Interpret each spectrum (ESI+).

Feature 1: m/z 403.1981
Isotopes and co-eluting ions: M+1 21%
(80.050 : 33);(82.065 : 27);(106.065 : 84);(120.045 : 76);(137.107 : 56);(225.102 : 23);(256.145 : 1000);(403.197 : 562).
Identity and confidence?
Tentative formulas, best first: C20H27N4O5+ (96% of fragment height). Top candidate: [M+H]+ of C20H26N4O5. Assuming C20H27N4O5+: main product ions: 256.145 C15H18N3O+, 137.107 C8H13N2+, 120.045 C7H6NO+, 106.065 C7H8N+. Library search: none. tR 7.8 min. CE 30.

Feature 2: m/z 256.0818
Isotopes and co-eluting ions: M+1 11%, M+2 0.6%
(57.034 : 30);(73.029 : 21);(85.029 : 22);(115.039 : 30);(124.039 : 1000) "C6H6NO2+ from *[n+]1cccc(C(=O)[O-])c1";(133.050 : 65) "C5H9O4+ from *C1OC(CO)C(O)C1O".
Which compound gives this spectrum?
[M]+ of C11H14NO6, probably ribosylnicotinic acid, O=C([O-])c1ccc[n+](C2OC(CO)C(O)C2O)c1. Likely class: Organooxygen compounds. Confidence 0.83. tR 7.8 min. CE 30.
Possible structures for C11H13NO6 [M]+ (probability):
  ribosylnicotinic acid, O=C([O-])c1ccc[n+](C2OC(CO)C(O)C2O)c1: 0.83
  not listed: 0.17

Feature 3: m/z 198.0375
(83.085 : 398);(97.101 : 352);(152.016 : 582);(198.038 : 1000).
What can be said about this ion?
Composition C6H9NNaO5+; not identified further. This ion alone may not settle the call. The spectrum may be mixed. tR 7.8 min. CE 30.

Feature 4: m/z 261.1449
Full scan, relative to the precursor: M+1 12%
(69.070 : 36);(81.045 : 88) "C4H5N2+";(84.045 : 42) "C4H6NO+";(86.097 : 1000) "C5H12N+";(99.055 : 165) "C4H7N2O+";(130.050 : 43) "C5H8NO3+";(132.102 : 80) "C6H14NO2+";(148.061 : 147) "C5H10NO4+";(198.113 : 21);(261.144 : 164) "C11H21N2O5+ (precursor)".
Best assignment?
Likely Leu-Glu, CC(C)CC(N)C(=O)NC(CCC(=O)O)C(=O)O or a close isomer (C11H20N2O5, [M+H]+). Confidence 0.86. tR 7.9 min. CE 30.
Possible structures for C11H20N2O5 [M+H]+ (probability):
  Leu-Glu, CC(C)CC(N)C(=O)NC(CCC(=O)O)C(=O)O: 0.86
  not listed: 0.14

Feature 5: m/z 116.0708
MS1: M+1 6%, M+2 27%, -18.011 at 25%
(70.065 : 1000) "C4H8N+ loss of CH2O2";(116.071 : 279) "C5H10NO2+ (precursor)".
Annotation?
Likely formula C5H9NO2 ([M+H]+, ion C5H10NO2+). Likely class: Carboxylic acids and derivatives. A better scan would help confirm this. Confidence 0.73. tR 8.0 min. CE 30.
Possible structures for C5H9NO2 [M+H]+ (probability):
  Proline, O=C(O)C1CCCN1: 0.32
  not listed: 0.68

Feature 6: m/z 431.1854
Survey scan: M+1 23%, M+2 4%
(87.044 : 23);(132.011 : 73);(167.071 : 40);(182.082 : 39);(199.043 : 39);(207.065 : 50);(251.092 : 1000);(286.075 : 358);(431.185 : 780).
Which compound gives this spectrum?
Tentative formulas, best first: C19H31N2O7S+ (93% of fragment height). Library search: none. tR 7.9 min. CE 30.

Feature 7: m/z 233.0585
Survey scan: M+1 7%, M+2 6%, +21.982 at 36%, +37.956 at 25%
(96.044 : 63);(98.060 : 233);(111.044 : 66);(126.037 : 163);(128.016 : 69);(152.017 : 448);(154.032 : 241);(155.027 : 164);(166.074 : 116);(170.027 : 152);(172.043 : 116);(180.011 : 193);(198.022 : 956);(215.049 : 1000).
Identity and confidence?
Precursor loses H2O to 215.049, H2O + NH3 to 198.022. Fragments with one fitting formula: 111.044 C6H7O2+, 98.060 C5H8NO+, 96.044 C5H6NO+. Formula: undetermined. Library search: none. tR 7.8 min. CE 30.

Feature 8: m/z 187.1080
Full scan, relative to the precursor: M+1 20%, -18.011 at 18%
(70.065 : 1000) "C4H8N+";(113.000 : 30);(187.108 : 299) "C8H15N2O3+ (precursor)".
Identity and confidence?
[M+H]+ of C8H14N2O3; a weak lead is H-pro-ala-oh, CC(NC(=O)C1CCCN1)C(=O)O or something close to it. Likely class: Carboxylic acids and derivatives. Confidence 0.51. tR 7.8 min. CE 30.
Possible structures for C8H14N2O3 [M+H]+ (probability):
  H-pro-ala-oh, CC(NC(=O)C1CCCN1)C(=O)O: 0.51
  not listed: 0.49

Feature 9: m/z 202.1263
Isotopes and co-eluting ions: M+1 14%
(65.006 : 76) "CH5OS+";(70.065 : 140) "C4H8N+";(79.054 : 52) "C6H7+";(82.065 : 56) "C5H8N+";(93.070 : 155) "C7H9+";(95.086 : 45) "C7H11+";(96.081 : 67) "C6H10N+";(114.055 : 103);(121.101 : 65) "C9H13+ loss of CH7NOS";(138.055 : 66);(138.128 : 383) "C9H16N+ loss of CH4OS";(156.066 : 256);(184.061 : 103);(202.126 : 1000) "C10H20NOS+ (precursor)".
Which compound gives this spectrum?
Tentatively 9-methanesulfinylnonanenitrile, C[S+]([O-])CCCCCCCCC#N (C10H19NOS, [M+H]+). Likely class: Sulfoxides. Confidence 0.61. tR 7.8 min. CE 30.
Possible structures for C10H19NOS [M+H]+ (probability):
  9-methanesulfinylnonanenitrile, C[S+]([O-])CCCCCCCCC#N: 0.61
  not listed: 0.39

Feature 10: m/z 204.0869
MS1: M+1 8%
(74.060 : 35);(84.045 : 64) "C4H6NO+";(85.029 : 43) "C4H5O2+";(112.076 : 128) "C6H10NO+ loss of C2H4O4";(126.055 : 117) "C6H8NO2+ loss of C2H6O3";(138.055 : 31);(140.071 : 1000) "C7H10NO2+ loss of CH2O2 + H2O";(144.066 : 32);(158.081 : 271) "C7H12NO3+ loss of CH2O2";(186.076 : 258) "C8H12NO4+ loss of H2O";(204.087 : 96) "C8H14NO5+ (precursor)".
Which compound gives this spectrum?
Tentatively 2-(2-oxopropylamino)pentanedioic acid, CC(=O)CNC(CCC(=O)O)C(=O)O (C8H13NO5, [M+H]+). Confidence 0.63. tR 7.9 min. CE 30.
Possible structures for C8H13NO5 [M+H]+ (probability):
  2-(2-oxopropylamino)pentanedioic acid, CC(=O)CNC(CCC(=O)O)C(=O)O: 0.63
  not listed: 0.37

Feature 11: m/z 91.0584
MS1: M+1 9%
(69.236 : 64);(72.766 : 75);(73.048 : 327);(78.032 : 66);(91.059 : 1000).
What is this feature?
Composition C3H8NO2+; not identified further. The selected precursor is its M+1 isotope peak. tR 8.0 min. CE 30.

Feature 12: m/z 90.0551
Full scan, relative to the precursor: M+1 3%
(61.029 : 95) "C2H5O2+ loss of CH3N";(72.045 : 643) "C3H6NO+ loss of H2O";(72.081 : 20);(73.028 : 36) "C3H5O2+ loss of NH3";(90.055 : 1000) "C3H8NO2+ (precursor)".
Identity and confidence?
Likely formula C3H7NO2 ([M+H]+, ion C3H8NO2+). A better scan would help confirm this. Confidence 0.93. tR 7.9 min. CE 30.
Possible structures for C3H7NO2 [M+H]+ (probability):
  beta-Alanine, NCCC(=O)O: 0.21
  not listed: 0.79

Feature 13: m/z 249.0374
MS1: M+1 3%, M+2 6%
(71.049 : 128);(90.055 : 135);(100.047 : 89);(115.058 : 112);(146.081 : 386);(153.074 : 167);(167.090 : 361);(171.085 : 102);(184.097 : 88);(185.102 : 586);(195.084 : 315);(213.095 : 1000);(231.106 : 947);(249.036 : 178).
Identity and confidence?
Tentative composition C7H14KO7+. This ion alone may not settle the call. Some main peaks are unassigned, so the spectrum may be mixed. tR 7.9 min. CE 30.

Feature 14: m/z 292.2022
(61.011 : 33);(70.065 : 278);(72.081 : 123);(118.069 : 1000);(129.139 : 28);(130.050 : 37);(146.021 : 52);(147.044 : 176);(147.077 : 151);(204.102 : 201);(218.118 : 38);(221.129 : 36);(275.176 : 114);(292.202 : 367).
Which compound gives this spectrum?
Composition C16H26N3O2+; not identified further. A better scan would help confirm this. The spectrum may be mixed. tR 7.9 min. CE 30.

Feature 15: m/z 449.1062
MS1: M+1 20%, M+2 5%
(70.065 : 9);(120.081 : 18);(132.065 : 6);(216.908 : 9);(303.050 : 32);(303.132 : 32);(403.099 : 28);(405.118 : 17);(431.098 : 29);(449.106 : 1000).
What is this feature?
Fragments with one fitting formula: 132.065 C5H10NO3+, 120.081 C8H10N+, 70.065 C4H8N+. Formula: undetermined. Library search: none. tR 7.8 min. CE 30.

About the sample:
Organism: Arabidopsis thaliana
Mass spectrometer: Thermo Q Exactive HF hybrid Orbitrap
Sample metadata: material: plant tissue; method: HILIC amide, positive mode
Data set: Arabidopsis Nit1 knockout metabolomics
